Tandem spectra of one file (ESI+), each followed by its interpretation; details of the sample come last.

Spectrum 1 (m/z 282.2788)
Masse 83.0893, Int. 2.6
Masse 95.0843, Int. 5.1
Masse 97.0628, Int. 3.8
Masse 97.1023, Int. 7.2 [C7H13+]
Masse 99.0796, Int. 2.0 [C6H11O+]
Masse 100.0767, Int. 2.6 [C5H10NO+]
Masse 107.0862, Int. 3.8 [C8H11+]
Masse 109.1009, Int. 4.1 [C8H13+]
Masse 111.1167, Int. 2.5 [C8H15+]
Masse 114.0920, Int. 5.7 [C6H12NO+]
Masse 123.1208, Int. 2.7
Masse 125.0963, Int. 3.5 [C8H13O+]
Masse 125.1314, Int. 3.2 [C9H17+]
Masse 128.1076, Int. 1.9 [C7H14NO+]
Masse 135.1181, Int. 13.3 [C10H15+]
Masse 137.1338, Int. 6.2 [C10H17+]
Masse 139.1104, Int. 2.1
Masse 149.1320, Int. 6.1 [C11H17+]
Masse 150.1341, Int. 1.8
Masse 153.1281, Int. 1.9 [C10H17O+]
Masse 163.1498, Int. 7.9
Masse 170.1562, Int. 3.6
Masse 177.1634, Int. 4.2
Masse 184.1659, Int. 3.4
Masse 212.2010, Int. 3.1 [C13H26NO+]
Masse 213.2071, Int. 1.8
Masse 219.2126, Int. 17.7 [C16H27+]
Masse 219.2597, Int. 1.8
Masse 220.2181, Int. 1.8
Masse 226.2163, Int. 2.0 [C14H28NO+]
Masse 227.2018, Int. 1.9
Masse 237.2210, Int. 18.9 [C16H29O+]
Masse 238.2255, Int. 2.6
Masse 247.2422, Int. 10.1 [C18H31+]
Masse 265.2547, Int. 15.3 [C18H33O+]
Masse 282.2786, Int. 100.0 [C18H36NO+ precursor]
Call: Ion C18H36NO+, likely [M+H]+ of C18H35NO; structure open. RT = 451 s

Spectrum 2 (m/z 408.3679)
Masse 89.0598, Int. 5.0
Masse 133.0863, Int. 5.4
Masse 177.1130, Int. 5.4
Masse 195.1220, Int. 12.8 [C8H19O5+]
Masse 391.3414, Int. 100.0 [C22H47O5+]
Masse 392.3440, Int. 23.2
Masse 408.3687, Int. 3.4 [C22H50NO5+ precursor]
Call: [M+NH4]+ of C22H46O5; a weak lead is 2-[2-[2-(2-tetradecoxyethoxy)ethoxy]ethoxy]ethanol, CCCCCCCCCCCCCCOCCOCCOCCOCCO or something close to it. Class: Organooxygen compounds. RT = 457 s.
Chance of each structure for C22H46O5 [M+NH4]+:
  62% 2-[2-[2-(2-tetradecoxyethoxy)ethoxy]ethoxy]ethanol, CCCCCCCCCCCCCCOCCOCCOCCOCCO
  38% none of these

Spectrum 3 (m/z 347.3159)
Masse 85.1009, Int. 7.7 [C6H13+]
Masse 89.0592, Int. 50.8
Masse 90.0613, Int. 4.8
Masse 99.1168, Int. 3.5
Masse 101.0576, Int. 4.2
Masse 107.0718, Int. 4.5
Masse 108.0756, Int. 3.3
Masse 123.1201, Int. 3.3
Masse 127.1486, Int. 3.6
Masse 133.0863, Int. 27.5
Masse 134.0922, Int. 3.5
Masse 135.1102, Int. 3.7
Masse 141.1085, Int. 3.5
Masse 141.1624, Int. 4.9
Masse 151.0966, Int. 100.0 [C6H15O4+]
Masse 151.1524, Int. 3.7
Masse 152.1071, Int. 4.1
Masse 153.1064, Int. 3.5
Masse 197.2283, Int. 4.4
Masse 211.0829, Int. 3.6
Masse 253.2516, Int. 3.0
Masse 327.2950, Int. 3.3
Masse 331.3480, Int. 3.0
Masse 345.1973, Int. 4.0
Masse 347.3162, Int. 57.8 [C20H43O4+ precursor]
Call: [M+H]+ of C20H42O4; a weak lead is 2-[2-(2-tetradecoxyethoxy)ethoxy]ethanol, CCCCCCCCCCCCCCOCCOCCOCCO or something close to it. RT = 459 s.
Chance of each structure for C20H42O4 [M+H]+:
  59% 2-[2-(2-tetradecoxyethoxy)ethoxy]ethanol, CCCCCCCCCCCCCCOCCOCCOCCO
  41% none of these

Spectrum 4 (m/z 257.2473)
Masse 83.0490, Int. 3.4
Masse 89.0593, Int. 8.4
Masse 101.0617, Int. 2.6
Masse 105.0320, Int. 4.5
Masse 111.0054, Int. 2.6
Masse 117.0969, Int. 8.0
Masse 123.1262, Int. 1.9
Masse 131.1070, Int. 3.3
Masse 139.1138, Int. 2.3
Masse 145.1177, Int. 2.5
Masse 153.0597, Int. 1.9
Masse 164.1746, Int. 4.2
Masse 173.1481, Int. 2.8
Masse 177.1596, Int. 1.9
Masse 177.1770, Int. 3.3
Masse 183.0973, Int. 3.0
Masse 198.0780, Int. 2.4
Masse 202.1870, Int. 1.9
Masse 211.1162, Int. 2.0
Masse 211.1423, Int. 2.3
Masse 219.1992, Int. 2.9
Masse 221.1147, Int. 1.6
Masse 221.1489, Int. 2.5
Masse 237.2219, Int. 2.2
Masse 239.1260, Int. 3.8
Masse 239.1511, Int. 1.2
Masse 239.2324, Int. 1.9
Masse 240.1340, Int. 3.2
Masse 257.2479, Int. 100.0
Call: The ion is C16H33O2+. RT = 475 s

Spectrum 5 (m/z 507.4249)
Masse 87.0474, Int. 3.4
Masse 89.0588, Int. 21.6
Masse 107.0741, Int. 3.3
Masse 111.1145, Int. 5.9
Masse 113.1325, Int. 3.1 [C8H17+]
Masse 117.1001, Int. 3.7
Masse 133.0865, Int. 47.2
Masse 175.1412, Int. 3.0
Masse 177.1118, Int. 26.4
Masse 177.1741, Int. 3.4
Masse 179.1249, Int. 3.3
Masse 193.1269, Int. 4.1
Masse 205.0855, Int. 3.1
Masse 221.1377, Int. 11.0
Masse 239.1468, Int. 3.9
Masse 249.1068, Int. 3.5
Masse 260.1619, Int. 3.1
Masse 269.2823, Int. 3.1 [C18H37O+]
Masse 270.2992, Int. 3.9
Masse 283.1315, Int. 3.4
Masse 283.1731, Int. 25.3
Masse 313.1966, Int. 3.4
Masse 313.3093, Int. 17.3 [C20H41O2+]
Masse 314.3179, Int. 8.0
Masse 315.3101, Int. 3.6
Masse 357.3369, Int. 5.7 [C22H45O3+]
Masse 358.3399, Int. 4.3
Masse 419.3839, Int. 4.2
Masse 437.2339, Int. 4.0
Masse 437.3142, Int. 3.3
Masse 463.3961, Int. 3.4
Masse 487.3341, Int. 3.9
Masse 501.3347, Int. 3.1
Masse 504.8790, Int. 3.1
Masse 505.3440, Int. 29.1
Masse 507.4240, Int. 100.0 [C28H59O7+ precursor]
Call: Ion C28H59O7+, likely [M+H]+ of C28H58O7; structure open. RT = 495 s.
Chance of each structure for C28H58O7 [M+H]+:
  38% CCCCCCCCCCCCCCCCOCCOCCOCCOCCOCCOCCO
  11% CCCCCCCCOCCOCCOCCOCCOCCOCCOCCCCCCCC
  4% CCCCCCCCCCOCCOCCOCCOCCOCCOCCOCCCCCC
  4% CCCCCCCCCCCCOCCOCCOCCOCCOCCOCCCCCCO
  3% CCCCCCCCCCCCCCCCOCOCCCOCCOCCOCCOCCO
  40% none of these

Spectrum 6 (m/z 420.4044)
Masse 89.0601, Int. 9.3
Masse 133.0854, Int. 10.6
Masse 151.0962, Int. 42.4 [C6H15O4+]
Masse 403.3768, Int. 100.0 [C24H51O4+]
Masse 404.3796, Int. 27.6
Call: [M+NH4]+ of C24H50O4; a weak lead is 2-[2-(2-octadecoxyethoxy)ethoxy]ethanol, CCCCCCCCCCCCCCCCCCOCCOCCOCCO or something close to it. RT = 537 s.
Chance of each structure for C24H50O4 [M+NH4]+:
  40% 2-[2-(2-octadecoxyethoxy)ethoxy]ethanol, CCCCCCCCCCCCCCCCCCOCCOCCOCCO
  3% CC(C)CCCCCCCCCCCCCCCOCCOCCOCCO (in silico)
  57% none of these

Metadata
Study organism: Homo sapiens
Mass spectrometer: maXis
Preparation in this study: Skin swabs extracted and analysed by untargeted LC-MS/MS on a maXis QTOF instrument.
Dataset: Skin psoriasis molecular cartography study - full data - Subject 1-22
Tags: Skin, Psoriasis
